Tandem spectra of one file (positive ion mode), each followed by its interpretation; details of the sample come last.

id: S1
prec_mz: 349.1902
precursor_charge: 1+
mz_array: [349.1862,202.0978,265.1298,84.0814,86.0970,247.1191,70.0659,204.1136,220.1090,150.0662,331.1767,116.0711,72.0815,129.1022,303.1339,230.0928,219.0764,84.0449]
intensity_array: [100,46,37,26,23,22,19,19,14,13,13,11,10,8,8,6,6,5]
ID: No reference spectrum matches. No formula scored well. Fragments with one fitting formula: 116.0711 C5H10NO2+, 86.0970 C5H12N+, 84.0814 C5H10N+, 84.0449 C4H6NO+, 72.0815 C4H10N+, 70.0659 C4H8N+. Commonly read as 86.0970 (leucine or isoleucine immonium), 84.0814 (lysine or pipecolate immonium), 70.0659 (proline immonium), though other structures fit. Observed at 2.5 min.

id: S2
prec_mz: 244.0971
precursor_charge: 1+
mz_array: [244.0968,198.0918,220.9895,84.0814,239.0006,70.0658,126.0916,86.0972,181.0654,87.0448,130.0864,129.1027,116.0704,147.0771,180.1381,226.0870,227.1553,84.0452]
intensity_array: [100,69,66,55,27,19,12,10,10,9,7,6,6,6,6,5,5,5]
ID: Ion formula probably C14H14NO3+. Observed at 2.5 min.

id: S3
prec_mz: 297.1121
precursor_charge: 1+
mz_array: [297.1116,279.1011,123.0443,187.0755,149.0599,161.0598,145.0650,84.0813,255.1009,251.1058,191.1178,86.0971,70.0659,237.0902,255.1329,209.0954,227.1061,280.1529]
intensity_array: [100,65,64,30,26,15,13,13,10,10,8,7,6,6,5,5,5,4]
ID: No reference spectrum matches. Tentative formulas, best first: C13H18ClN4O2+ (94% of fragment height). Precursor loses H2O to 279.1011, C2H2O to 255.1009. Fragments with one fitting formula: 123.0443 C7H7O2+, 86.0971 C5H12N+, 84.0813 C5H10N+, 70.0659 C4H8N+. Commonly read as 84.0813 (lysine or pipecolate immonium), though other structures fit. Observed at 2.5 min.

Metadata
Sample origin: Homo sapiens
Instrument: Q Exactive
Extract: methanol-water (1:1)
Method: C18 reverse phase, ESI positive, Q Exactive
Material: feces
Time: visit T1
Treatment: anti-inflammatory diet
Clinical group: rheumatoid arthritis
Dataset: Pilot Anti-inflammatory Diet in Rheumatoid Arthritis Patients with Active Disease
Keywords: rheumatoid arthritis, diet
